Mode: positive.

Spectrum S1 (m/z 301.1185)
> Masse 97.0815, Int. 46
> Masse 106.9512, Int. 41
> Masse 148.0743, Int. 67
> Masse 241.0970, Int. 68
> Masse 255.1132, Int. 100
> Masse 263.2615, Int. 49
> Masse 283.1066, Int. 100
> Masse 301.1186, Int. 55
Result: The ion is C16H17N2O4+. RT 3.7 min.

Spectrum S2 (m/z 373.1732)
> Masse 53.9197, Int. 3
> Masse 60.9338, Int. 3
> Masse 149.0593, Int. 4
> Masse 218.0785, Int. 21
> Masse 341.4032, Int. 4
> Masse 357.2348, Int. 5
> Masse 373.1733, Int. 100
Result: Best ion formula, uncertain: C18H26N2NaO5+. Class: Carboxylic acids and derivatives. RT 3.7 min.
Peak assignments: 149.0593 C9H9O2+; 218.0785 C10H13NNaO3+; 373.1733 C18H26N2NaO5+ (precursor)
Ranked candidates for C18H26N2O5 [M+Na]+: COC(=O)C(Cc1ccc(O)cc1)NC(=O)C(CC(C)C)NC(C)=O: 0.07; COc1ccc(CC(NC(=O)C(CC(C)C)NC(C)=O)C(=O)O)cc1: 0.04; Simplicilliumtide G, CCC(C)C(NC(C)=O)C(=O)N(C)C(Cc1ccc(O)cc1)C(=O)O: 0.03; none of these: 0.86

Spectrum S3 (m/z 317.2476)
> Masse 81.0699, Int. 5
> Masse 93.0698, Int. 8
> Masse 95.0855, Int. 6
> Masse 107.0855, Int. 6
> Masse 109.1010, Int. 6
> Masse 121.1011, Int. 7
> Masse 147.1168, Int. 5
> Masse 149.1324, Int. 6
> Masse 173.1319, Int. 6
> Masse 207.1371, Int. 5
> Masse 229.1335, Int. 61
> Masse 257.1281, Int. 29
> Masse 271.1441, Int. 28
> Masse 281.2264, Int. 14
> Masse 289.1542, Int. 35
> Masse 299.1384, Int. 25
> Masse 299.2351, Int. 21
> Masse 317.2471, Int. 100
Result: The ion is C21H33O2+. This scan alone may not settle the call. Some main peaks are unassigned, so the spectrum may be mixed. RT 3.8 min.

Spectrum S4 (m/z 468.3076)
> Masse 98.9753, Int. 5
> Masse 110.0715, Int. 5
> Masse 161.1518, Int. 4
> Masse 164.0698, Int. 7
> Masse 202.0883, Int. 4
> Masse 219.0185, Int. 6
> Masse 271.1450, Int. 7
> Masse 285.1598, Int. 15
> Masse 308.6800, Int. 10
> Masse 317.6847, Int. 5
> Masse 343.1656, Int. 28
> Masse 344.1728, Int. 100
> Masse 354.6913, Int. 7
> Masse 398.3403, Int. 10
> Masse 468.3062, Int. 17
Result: The ion is C24H42N3O6+. This scan alone may not settle the call. Some main peaks are unassigned, so the spectrum may be mixed. RT 3.8 min.

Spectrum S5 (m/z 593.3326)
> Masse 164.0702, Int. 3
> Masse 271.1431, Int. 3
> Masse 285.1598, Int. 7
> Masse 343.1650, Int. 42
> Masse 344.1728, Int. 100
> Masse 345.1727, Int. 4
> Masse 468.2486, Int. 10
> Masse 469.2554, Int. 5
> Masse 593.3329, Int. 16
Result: Likely formula C33H44N4O6 ([M+H]+, ion C33H45N4O6+). Class: Tetrapyrroles and derivatives. RT 3.9 min.
Peak assignments: 285.1598 C17H21N2O2+; 343.1650 C19H23N2O4+; 344.1728 C19H24N2O4+•; 468.2486 C26H34N3O5+; 593.3329 C33H45N4O6+ (precursor)
Ranked candidates for C33H44N4O6 [M+H]+: CCC1=C(C)C(Cc2[nH]c(C=C3N=C(CC4NC(=O)C(C)C4CC)C(C)=C3CCC(=O)O)c(CCC(=O)O)c2C)NC1=O (in silico): 0.16; none of these: 0.84

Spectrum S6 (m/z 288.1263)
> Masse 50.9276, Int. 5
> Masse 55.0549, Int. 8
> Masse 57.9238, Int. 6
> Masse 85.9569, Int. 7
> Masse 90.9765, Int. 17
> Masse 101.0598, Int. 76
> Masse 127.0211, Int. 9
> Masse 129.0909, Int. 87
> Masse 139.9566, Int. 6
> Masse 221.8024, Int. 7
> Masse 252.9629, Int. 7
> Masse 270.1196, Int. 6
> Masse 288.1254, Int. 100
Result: Ranked ion formulas (unconfirmed): C13H22NO4S+ (score 0.83, explains 52%). If right, neutral C13H21NO4S, [M+H]+. Assuming C13H22NO4S+: fragment formulas: 129.0909 C7H13O2+, 127.0211 C6H7OS+, 101.0598 C5H9O2+, 55.0549 C4H7+. RT 4.0 min.

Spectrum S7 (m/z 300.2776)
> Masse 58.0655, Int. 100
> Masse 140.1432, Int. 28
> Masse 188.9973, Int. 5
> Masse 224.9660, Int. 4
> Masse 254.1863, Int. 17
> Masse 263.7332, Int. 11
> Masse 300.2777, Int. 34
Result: Small ions: 58.0655 C3H8N+. RT 4.0 min.

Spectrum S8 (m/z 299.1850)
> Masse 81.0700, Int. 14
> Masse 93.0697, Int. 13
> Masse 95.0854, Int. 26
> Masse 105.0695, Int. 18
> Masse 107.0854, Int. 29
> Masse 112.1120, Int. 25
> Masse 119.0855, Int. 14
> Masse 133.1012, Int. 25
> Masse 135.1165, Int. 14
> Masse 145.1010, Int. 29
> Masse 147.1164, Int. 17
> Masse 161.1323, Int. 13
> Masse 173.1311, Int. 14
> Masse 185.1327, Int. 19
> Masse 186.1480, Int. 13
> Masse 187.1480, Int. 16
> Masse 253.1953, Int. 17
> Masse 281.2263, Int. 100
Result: The ion is C16H27O5+. Another ion of the same compound would help confirm this. RT 4.1 min.
Peak assignments: 81.0700 C6H9+; 93.0697 C7H9+; 95.0854 C7H11+; 105.0695 C8H9+; 107.0854 C8H11+; 119.0855 C9H11+; 133.1012 C10H13+; 135.1165 C10H15+; 145.1010 C11H13+; 147.1164 C11H15+; 161.1323 C12H17+; 185.1327 C14H17+; 187.1480 C14H19+

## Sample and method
Source given for the study: environmental samples
Mass spectrometer: Q Exactive
Method: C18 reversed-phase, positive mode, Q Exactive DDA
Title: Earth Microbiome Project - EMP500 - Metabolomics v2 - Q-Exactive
